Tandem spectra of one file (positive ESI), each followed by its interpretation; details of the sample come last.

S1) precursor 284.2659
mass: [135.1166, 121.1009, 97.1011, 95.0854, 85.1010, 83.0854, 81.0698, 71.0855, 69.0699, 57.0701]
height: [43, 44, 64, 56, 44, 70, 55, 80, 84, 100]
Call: Best ion formula, uncertain: C18H35O2+. What was isolated is the M+1 isotope of that ion. Eluted at 88 s.

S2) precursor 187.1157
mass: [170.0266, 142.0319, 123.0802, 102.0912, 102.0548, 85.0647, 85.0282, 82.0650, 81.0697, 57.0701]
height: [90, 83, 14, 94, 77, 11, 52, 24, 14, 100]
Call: Best ion formula, uncertain: C9H16NO3+. What was isolated is the M+1 isotope of that ion. Eluted at 89 s.

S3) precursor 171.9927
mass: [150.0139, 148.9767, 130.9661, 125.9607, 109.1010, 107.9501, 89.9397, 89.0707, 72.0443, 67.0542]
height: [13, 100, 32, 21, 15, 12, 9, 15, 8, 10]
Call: Likely inorganic or metal-containing ion. Eluted at 90 s.

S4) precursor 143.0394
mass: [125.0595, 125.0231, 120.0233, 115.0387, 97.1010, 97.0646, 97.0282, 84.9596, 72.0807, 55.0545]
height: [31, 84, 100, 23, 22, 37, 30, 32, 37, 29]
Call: Fragments with one fitting formula: 97.0646 C6H9O+. Eluted at 91 s.

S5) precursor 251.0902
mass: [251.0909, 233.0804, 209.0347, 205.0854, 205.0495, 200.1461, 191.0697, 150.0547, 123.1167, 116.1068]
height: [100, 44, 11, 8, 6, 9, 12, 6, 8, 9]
ann: ["C13H15O5+ (precursor)", "C13H13O4+ (H2O lost)", null, "C12H13O3+ (CH2O2 lost)", "C11H9O4+ (C2H6O lost)", null, "C11H11O3+ (C2H4O2 lost)", null, null, null]
Call: Tentatively Citrinin, CC1=C2C(=COC(C)C2C)C(=O)C(C(=O)O)=C1O (C13H14O5, [M+H]+). This scan alone may not settle the call. Eluted at 93 s.
Candidates for C13H14O5 [M+H]+, with the chance of each: Citrinin, CC1=C2C(=COC(C)C2C)C(=O)C(C(=O)O)=C1O: 70%; Talacoumarin A, COc1cc(O)c2oc(=O)c(CC(C)O)cc2c1: 3%; something else: 27%

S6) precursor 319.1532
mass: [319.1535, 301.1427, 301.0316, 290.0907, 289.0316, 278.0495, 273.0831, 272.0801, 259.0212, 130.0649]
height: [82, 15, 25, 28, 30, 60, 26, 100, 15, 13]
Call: Composition C18H23O5+; not identified further. This scan alone may not settle the call. Some main peaks are unassigned, so the spectrum may be mixed. Eluted at 93 s.

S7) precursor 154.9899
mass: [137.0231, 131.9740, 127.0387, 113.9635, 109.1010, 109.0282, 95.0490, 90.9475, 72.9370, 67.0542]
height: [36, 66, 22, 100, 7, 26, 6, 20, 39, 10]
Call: Likely iron adduct ion: FeC4H7N2O+. Eluted at 93 s.

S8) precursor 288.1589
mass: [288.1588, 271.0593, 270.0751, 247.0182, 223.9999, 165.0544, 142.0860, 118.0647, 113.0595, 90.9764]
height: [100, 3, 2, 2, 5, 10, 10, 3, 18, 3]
ann: ["C17H22NO3+ (precursor)", null, null, null, null, "C9H9O3+ (C8H13N lost)", "C7H12NO2+ (C10H10O lost)", "C8H8N+ (C9H14O3 lost)", "C6H9O2+ (C11H13NO lost)", null]
Call: Best ion formula, uncertain: C17H22NO3+. Eluted at 94 s.

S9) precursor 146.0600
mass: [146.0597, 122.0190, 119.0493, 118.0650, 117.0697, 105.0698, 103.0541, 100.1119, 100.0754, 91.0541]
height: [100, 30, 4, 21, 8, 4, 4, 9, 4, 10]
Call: Best ion formula, uncertain: C9H8NO+. Eluted at 94 s.

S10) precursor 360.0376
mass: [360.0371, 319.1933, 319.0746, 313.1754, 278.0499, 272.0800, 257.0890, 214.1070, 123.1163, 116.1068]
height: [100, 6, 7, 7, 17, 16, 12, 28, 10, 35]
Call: Fragments with one fitting formula: 123.1163 C9H15+, 116.1068 C6H14NO+. Eluted at 94 s.

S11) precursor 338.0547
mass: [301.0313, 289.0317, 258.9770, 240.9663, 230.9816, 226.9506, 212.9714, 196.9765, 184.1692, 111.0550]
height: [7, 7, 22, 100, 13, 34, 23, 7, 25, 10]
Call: Likely inorganic or metal-containing ion. Eluted at 94 s.

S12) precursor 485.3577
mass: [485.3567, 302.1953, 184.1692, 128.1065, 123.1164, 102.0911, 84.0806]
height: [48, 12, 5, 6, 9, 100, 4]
ann: ["C26H49N2O6+ (precursor)", "C15H28NO5+ (piece *OC(=O)CCC(=O)OC1CC(C)(C)N(CCO)C(C)(C)C1)", "C11H22NO+ (piece *C1CC(C)(C)N(CCO)C(C)(C)C1)", "C7H14NO+", "C9H15+", "C5H12NO+", null]
Call: [M+H]+ of C26H48N2O6, probably CC1(C)CC(OC(=O)CCC(=O)OC2CC(C)(C)N(CCO)C(C)(C)C2)CC(C)(C)N1CCO. Likely class: Piperidines. Eluted at 96 s.
Candidates for C26H48N2O6 [M+H]+, with the chance of each: CC1(C)CC(OC(=O)CCC(=O)OC2CC(C)(C)N(CCO)C(C)(C)C2)CC(C)(C)N1CCO: 72%; CCON1C(C)(C)CC(OC(=O)CCC(=O)OC2CC(C)(C)N(OCC)C(C)(C)C2)CC1(C)C: 4%; something else: 24%

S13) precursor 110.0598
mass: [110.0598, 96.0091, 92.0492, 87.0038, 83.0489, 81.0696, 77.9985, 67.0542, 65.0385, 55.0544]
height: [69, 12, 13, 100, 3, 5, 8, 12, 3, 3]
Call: Ion C6H8NO+, likely [M+H]+ of C6H7NO; structure open. Some main peaks are unassigned, so the spectrum may be mixed. Eluted at 96 s.

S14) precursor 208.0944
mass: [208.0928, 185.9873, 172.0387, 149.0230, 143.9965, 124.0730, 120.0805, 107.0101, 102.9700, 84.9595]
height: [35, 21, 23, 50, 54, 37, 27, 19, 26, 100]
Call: Best ion formula, uncertain: C9H15NNaO3+. This ion alone may not settle the call. Some main peaks are unassigned, so the spectrum may be mixed. Eluted at 97 s.

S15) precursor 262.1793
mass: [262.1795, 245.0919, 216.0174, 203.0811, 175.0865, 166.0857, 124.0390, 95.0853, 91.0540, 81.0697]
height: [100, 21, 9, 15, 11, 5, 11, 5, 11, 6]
ann: ["C16H24NO2+ (precursor)", null, null, null, null, "C9H12NO2+ (C7H12 lost)", "C6H6NO2+ (C10H18 lost)", "C7H11+ (C9H13NO2 lost)", "C7H7+ (C9H17NO2 lost)", "C6H9+ (C10H15NO2 lost)"]
Call: Composition C16H24NO2+; not identified further. This scan alone may not settle the call. Eluted at 98 s.

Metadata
Sample origin: Alternaria
Instrument: Q Exactive
Run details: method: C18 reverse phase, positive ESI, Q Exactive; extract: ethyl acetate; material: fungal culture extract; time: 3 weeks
Title: Chemical and Genetic Fungal Diversity
Tags: LCMS, ALTERNARIA
MassIVE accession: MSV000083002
